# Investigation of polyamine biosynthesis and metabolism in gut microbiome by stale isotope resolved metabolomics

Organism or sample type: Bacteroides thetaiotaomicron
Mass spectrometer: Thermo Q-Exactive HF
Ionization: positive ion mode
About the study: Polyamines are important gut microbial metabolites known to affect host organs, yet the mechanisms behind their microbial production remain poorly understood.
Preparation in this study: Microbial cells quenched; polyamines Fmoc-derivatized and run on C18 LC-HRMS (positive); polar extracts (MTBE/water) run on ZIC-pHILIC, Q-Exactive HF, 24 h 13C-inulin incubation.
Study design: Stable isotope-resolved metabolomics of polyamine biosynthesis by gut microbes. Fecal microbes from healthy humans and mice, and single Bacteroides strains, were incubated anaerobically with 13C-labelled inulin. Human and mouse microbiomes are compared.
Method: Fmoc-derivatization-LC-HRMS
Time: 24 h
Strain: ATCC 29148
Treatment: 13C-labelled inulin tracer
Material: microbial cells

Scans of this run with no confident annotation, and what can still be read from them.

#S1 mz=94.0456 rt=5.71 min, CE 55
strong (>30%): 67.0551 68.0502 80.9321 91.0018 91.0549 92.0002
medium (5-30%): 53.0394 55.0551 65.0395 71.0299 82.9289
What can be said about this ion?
Not annotated.

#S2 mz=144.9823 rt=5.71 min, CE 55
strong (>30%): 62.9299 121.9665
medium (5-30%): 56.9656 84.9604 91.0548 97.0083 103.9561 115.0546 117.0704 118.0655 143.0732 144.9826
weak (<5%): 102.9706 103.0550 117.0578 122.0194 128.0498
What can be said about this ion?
Likely inorganic or metal-containing ion. Estimated probability 0.80.

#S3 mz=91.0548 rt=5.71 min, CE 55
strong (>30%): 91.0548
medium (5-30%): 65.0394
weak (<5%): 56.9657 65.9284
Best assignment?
Tentative composition C7H7+. Estimated probability 0.76. The spectrum may be mixed.
Peaks:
91.0548 precursor
65.0394 C5H5+ (loss of C2H2)

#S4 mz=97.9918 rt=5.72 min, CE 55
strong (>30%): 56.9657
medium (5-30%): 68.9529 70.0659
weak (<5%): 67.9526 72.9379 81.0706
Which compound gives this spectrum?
Likely inorganic or metal-containing ion. Estimated probability 0.80. The spectrum may be mixed.

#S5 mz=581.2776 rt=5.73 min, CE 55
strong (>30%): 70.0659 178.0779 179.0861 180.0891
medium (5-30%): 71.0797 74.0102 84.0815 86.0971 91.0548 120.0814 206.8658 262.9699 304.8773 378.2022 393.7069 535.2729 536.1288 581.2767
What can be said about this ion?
By mass alone: 120.0814 C8H10N+, 91.0548 C7H7+, 86.0971 C5H12N+, 84.0815 C5H10N+, 70.0659 C4H8N+.

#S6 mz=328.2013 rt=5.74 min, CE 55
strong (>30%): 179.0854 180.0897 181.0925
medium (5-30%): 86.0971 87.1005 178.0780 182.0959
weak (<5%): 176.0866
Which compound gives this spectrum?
Tentative composition C19H26N3O2+. Another ion of the same compound would help confirm this. Estimated probability 0.90.
Peaks:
180.0897 C9H12N2O2+•
179.0854 C14H11+
178.0780 C14H10+•
86.0971 C5H12N+

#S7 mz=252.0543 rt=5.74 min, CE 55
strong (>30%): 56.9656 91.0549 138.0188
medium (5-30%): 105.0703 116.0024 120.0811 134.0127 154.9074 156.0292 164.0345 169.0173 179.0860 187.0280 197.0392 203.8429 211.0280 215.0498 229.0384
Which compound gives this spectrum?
By mass alone: 120.0811 C8H10N+, 105.0703 C8H9+, 91.0549 C7H7+.

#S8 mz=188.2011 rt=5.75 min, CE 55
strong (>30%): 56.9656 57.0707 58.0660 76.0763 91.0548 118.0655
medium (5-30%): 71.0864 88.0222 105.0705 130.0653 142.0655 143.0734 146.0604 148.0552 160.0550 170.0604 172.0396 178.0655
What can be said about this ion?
Likely formula C11H25NO ([M+H]+, ion C11H26NO+).

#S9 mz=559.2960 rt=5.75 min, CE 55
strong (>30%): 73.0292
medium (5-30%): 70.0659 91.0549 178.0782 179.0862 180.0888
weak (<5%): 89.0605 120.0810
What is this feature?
Ranked ion formulas (unconfirmed): C37H39N2O3+, score 0.68. The first would be C37H38N2O3 as [M+H]+. If C37H39N2O3+: assigned ions: 179.0862 C14H11+, 91.0549 C7H7+, 73.0292 C3H5O2+, 70.0659 C4H8N+.

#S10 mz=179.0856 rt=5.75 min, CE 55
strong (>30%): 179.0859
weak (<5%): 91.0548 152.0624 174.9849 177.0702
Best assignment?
Ion formula C14H11+; adduct and structure open. Possibly formed in the source.

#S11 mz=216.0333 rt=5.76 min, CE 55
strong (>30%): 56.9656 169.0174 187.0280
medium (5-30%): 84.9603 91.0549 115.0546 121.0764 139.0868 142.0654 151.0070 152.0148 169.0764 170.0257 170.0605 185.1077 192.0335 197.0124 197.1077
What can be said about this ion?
Likely calcium adduct ion: CaC7H13N2OCl+. Estimated probability 0.63.

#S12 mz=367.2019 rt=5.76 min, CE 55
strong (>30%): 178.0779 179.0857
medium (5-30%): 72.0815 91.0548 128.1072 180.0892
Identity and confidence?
Likely formula C22H26N2O3 ([M+H]+, ion C22H27N2O3+). Estimated probability 0.85.
Peaks:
179.0857 C14H11+
178.0779 C14H10+•
128.1072 C7H14NO+
91.0548 C7H7+
72.0815 C4H10N+
Ranked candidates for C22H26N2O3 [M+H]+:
20% CCC(=O)NCCCCNC(=O)OCC1c2ccccc2-c2ccccc21 (in silico)
80% not listed

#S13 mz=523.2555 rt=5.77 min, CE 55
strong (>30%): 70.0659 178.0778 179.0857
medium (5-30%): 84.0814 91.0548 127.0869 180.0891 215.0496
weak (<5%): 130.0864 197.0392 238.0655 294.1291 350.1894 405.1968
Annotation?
Likely formula C28H34N4O6 ([M+H]+, ion C28H35N4O6+). Estimated probability 0.89.
Peaks:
179.0857 C14H11+
178.0778 C14H10+•
127.0869 C6H11N2O+
91.0548 C7H7+
84.0814 C5H10N+
70.0659 C4H8N+
Ranked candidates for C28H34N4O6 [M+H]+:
49% NCCCCC(NC(=O)C1CCCN1C(=O)CNC(=O)OCC1c2ccccc2-c2ccccc21)C(=O)O
51% not listed

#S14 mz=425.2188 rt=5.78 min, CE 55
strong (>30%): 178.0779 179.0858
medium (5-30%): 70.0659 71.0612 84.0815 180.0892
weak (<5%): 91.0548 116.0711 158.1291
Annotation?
[M+H]+ of C23H28N4O4; a weak lead is CN=C(N)N(C)CCCC(NC(=O)OCC1c2ccccc2-c2ccccc21)C(=O)O or something close to it. Estimated probability 0.51.
Peaks:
179.0858 C14H11+
178.0779 C14H10+•
158.1291 C7H16N3O+
84.0815 C5H10N+
71.0612 C3H7N2+
70.0659 C4H8N+
Ranked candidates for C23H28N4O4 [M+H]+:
21% CN(C)C(N)=NCCCC(NC(=O)OCC1c2ccccc2-c2ccccc21)C(=O)O
17% CN=C(NC)NCCCC(NC(=O)OCC1c2ccccc2-c2ccccc21)C(=O)O
4% CN=C(N)N(C)CCCC(NC(=O)OCC1c2ccccc2-c2ccccc21)C(=O)O
58% not listed

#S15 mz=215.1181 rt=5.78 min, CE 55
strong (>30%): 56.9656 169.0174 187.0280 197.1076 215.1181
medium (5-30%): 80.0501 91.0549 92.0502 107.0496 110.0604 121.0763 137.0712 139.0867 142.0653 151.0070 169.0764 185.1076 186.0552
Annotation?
Tentative composition C13H15N2O+.

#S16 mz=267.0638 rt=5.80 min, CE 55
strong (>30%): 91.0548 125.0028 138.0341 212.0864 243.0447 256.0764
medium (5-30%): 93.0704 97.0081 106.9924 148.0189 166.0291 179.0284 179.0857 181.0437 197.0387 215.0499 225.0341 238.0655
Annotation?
By mass alone: 93.0704 C7H9+, 91.0548 C7H7+.

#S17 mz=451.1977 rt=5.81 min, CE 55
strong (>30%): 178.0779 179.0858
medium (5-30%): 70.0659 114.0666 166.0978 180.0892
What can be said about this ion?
Tentative composition C24H27N4O5+. Estimated probability 0.69.
Peaks:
179.0858 C14H11+
178.0779 C14H10+•
166.0978 C8H12N3O+
114.0666 C4H8N3O+
70.0659 C4H8N+

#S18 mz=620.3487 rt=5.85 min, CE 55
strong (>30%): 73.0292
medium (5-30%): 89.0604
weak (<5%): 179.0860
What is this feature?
Ranked ion formulas (unconfirmed): C26H54NO15+, score 0.57. The first would be C26H50O15 as [M+NH4]+. If C26H54NO15+: assigned ions: 179.0860 C14H11+, 89.0604 C4H9O2+, 73.0292 C3H5O2+.

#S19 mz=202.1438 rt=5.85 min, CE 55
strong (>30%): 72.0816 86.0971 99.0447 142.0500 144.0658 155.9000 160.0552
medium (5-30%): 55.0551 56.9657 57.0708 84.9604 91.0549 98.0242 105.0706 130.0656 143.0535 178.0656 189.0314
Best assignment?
Tentative composition C10H20NO3+. Estimated probability 0.78.
Peaks:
144.0658 C6H10NO3+ (loss of C4H10)
105.0706 C8H9+ (loss of C2H11NO3)
99.0447 C5H7O2+
98.0242 C4H4NO2+
91.0549 C7H7+
86.0971 C5H12N+
72.0816 C4H10N+
57.0708 C4H9+
55.0551 C4H7+

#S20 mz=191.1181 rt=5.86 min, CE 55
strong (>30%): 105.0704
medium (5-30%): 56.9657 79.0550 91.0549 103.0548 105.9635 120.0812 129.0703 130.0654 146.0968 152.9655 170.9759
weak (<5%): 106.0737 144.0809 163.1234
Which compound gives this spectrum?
Tentative composition C11H15N2O+. Estimated probability 0.78. The spectrum may be mixed.
Peaks:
146.0968 C10H12N+ (loss of CH3NO)
144.0809 C10H10N+ (loss of CH5NO)
130.0654 C9H8N+ (loss of C2H7NO)
129.0703 C10H9+ (loss of CH6N2O)
120.0812 C8H10N+ (loss of C3H5NO)
105.0704 C8H9+ (loss of C3H6N2O)
103.0548 C8H7+ (loss of C3H8N2O)
91.0549 C7H7+
79.0550 C6H7+

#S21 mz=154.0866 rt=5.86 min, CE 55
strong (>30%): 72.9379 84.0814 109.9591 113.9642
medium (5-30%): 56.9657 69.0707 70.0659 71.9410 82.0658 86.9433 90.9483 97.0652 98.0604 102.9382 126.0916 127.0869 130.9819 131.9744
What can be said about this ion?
Tentative composition C8H12NO2+. Much of the strong signal is not assigned to this ion.

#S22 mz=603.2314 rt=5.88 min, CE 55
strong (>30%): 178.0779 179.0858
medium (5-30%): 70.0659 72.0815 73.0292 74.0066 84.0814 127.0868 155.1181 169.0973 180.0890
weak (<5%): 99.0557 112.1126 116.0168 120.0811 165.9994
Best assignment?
By mass alone: 169.0973 C8H13N2O2+, 155.1181 C8H15N2O+, 127.0868 C6H11N2O+, 84.0814 C5H10N+, 73.0292 C3H5O2+, 72.0815 C4H10N+, 70.0659 C4H8N+. Ranked ion formulas (unconfirmed): C37H35N2O4S+, score 0.32.

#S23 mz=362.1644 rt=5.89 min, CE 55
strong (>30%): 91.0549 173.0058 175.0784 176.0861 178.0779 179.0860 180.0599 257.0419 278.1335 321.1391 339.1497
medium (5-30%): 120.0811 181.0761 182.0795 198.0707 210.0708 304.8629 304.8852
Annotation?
By mass alone: 120.0811 C8H10N+, 91.0549 C7H7+.

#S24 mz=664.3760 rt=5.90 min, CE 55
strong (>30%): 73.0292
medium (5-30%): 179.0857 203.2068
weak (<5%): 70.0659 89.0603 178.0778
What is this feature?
Likely formula C28H54O16 ([M+NH4]+, ion C28H58NO16+). Estimated probability 0.79.
Peaks:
179.0857 C14H11+
89.0603 C4H9O2+
73.0292 C3H5O2+
Ranked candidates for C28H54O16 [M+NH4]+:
28% O=C(O)CCOCCOCCOCCOCCOCCOCCOCCOCCOCCOCCOCCOCCC(=O)O
6% O=COCCOCCOCCOCCOCCOCCOCCOCCOCCOCCOCCOCCOCCOC=O (in silico)
66% not listed

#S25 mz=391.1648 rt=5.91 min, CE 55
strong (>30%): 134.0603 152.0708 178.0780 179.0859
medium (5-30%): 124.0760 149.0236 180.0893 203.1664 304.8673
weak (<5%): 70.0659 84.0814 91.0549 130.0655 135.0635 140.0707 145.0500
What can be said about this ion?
Tentative composition C23H23N2O4+. Estimated probability 0.61.
Peaks:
179.0859 C14H11+
178.0780 C14H10+•
152.0708 C8H10NO2+
149.0236 C8H5O3+
140.0707 C7H10NO2+
134.0603 C8H8NO+
124.0760 C7H10NO+
91.0549 C7H7+
Ranked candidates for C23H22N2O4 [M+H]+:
13% Cc1ncc(CO)c(CNC(=O)OCC2c3ccccc3-c3ccccc32)c1O (in silico)
87% not listed
